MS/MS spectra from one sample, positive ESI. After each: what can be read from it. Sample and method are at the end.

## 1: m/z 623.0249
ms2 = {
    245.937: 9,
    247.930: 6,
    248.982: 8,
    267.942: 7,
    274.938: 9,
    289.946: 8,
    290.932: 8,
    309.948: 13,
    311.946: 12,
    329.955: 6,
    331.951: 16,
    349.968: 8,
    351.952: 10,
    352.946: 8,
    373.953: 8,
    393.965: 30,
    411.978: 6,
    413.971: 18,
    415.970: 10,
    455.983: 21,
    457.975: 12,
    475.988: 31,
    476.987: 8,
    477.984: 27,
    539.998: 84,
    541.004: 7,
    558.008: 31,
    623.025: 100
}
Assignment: Likely inorganic or metal-containing ion. Retention 1.1 min.

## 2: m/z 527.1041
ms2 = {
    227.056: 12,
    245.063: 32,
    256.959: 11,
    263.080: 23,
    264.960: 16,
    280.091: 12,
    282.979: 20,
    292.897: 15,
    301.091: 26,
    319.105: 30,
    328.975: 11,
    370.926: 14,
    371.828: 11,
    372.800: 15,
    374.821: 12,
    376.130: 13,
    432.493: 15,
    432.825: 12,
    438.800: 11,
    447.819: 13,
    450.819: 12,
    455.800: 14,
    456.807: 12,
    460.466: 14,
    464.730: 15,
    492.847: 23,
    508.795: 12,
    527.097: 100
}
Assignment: Likely inorganic or metal-containing ion. Retention 1.3 min.

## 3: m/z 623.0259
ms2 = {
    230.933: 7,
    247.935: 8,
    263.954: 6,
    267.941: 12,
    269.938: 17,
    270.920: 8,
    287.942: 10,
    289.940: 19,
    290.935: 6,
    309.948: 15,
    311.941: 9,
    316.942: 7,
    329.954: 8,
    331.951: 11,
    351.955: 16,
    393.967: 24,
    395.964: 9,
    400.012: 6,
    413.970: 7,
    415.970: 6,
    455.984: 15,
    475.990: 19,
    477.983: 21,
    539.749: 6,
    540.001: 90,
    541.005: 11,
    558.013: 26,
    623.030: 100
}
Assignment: Likely inorganic or metal-containing ion. Retention 5.4 min.

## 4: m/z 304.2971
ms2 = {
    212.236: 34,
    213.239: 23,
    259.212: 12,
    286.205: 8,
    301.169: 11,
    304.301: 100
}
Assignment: Tentative composition C21H38N+. Retention 9.7 min.

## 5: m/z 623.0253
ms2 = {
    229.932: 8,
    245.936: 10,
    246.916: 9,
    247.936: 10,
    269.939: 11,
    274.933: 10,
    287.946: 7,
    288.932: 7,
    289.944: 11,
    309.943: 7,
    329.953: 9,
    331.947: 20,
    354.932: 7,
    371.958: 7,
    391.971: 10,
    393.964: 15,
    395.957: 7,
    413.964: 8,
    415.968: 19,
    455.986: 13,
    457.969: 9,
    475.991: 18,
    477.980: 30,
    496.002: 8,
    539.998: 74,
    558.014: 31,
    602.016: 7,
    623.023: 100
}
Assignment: Likely inorganic or metal-containing ion. Retention 12.3 min.

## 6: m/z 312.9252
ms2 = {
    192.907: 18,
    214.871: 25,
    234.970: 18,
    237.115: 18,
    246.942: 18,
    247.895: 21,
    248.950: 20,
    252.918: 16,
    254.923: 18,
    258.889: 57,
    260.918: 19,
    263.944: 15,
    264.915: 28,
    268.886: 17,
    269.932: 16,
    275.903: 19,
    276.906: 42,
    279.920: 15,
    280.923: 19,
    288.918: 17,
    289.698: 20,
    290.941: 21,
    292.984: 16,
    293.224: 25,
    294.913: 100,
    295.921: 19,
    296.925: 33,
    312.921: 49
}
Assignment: Likely inorganic or metal-containing ion. Retention 12.7 min.

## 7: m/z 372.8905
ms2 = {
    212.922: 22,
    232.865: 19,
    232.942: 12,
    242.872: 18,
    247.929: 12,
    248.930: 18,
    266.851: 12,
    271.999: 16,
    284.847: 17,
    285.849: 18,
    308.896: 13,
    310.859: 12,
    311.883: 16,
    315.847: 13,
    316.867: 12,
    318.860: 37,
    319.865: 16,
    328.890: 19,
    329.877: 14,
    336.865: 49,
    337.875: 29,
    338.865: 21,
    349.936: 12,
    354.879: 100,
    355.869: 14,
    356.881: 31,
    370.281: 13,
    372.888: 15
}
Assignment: Likely inorganic or metal-containing ion. Retention 12.8 min.

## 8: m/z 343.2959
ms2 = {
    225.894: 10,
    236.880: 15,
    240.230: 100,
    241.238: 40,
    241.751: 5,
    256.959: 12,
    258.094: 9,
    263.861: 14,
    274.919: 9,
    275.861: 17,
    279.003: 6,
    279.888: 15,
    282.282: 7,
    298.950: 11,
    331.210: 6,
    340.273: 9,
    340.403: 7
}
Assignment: Tentative composition C19H39N2O3+. Some main peaks are unassigned, so the spectrum may be mixed. Retention 13.3 min.

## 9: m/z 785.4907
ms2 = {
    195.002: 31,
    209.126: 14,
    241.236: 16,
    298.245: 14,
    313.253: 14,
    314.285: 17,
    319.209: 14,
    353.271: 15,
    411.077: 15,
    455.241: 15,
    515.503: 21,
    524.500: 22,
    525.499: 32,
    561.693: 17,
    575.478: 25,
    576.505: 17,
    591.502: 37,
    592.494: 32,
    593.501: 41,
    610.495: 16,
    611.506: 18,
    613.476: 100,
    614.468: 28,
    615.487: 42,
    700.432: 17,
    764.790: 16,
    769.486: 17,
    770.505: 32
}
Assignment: Tentative composition C40H75NaO11P+. This ion alone may not settle the call. Retention 13.3 min.

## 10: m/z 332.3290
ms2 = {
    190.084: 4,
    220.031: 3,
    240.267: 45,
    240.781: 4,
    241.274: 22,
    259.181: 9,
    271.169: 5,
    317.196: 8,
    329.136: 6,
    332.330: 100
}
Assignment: Tentative composition C23H42N+. Retention 13.5 min.

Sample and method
Organism: Cyanobacteria
Acquired on: microTOF LC
Preparation in this study: Crude extracts and 75% and 100% MeOH fractions after C8 chromatography; analysed by LC-MS on a microTOF LC instrument.
Study design: Extracts of freshwater cyanobacteria strains from a culture collection were profiled by LC-MS. Crude extracts and selected fractions (75% and 100% MeOH) after C8 chromatography were analysed. No explicit comparison is designed.
Method: microTOF LC
Setting: freshwater
Material: culture extract
Data set: Freshwater Cyanobacteria Crudes and Fractions University of Hawaii at Manoa
Keywords: Freshwater Cyanobacteria
